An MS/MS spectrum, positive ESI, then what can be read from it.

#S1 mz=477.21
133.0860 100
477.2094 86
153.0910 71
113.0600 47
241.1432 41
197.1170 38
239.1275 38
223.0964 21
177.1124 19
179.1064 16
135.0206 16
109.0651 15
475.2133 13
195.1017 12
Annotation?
Small ions: 113.0600 C6H9O2+, 109.0651 C7H9O+. RT = 6.7 min

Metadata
Organism or sample type: Theonella swinhoei
MS platform: Q Exactive
Study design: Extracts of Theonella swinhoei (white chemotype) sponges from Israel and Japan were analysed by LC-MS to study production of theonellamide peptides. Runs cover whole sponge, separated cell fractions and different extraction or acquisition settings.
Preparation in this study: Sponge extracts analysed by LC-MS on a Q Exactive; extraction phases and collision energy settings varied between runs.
Title: Theonella swinhoei (white chemotype)
Accession: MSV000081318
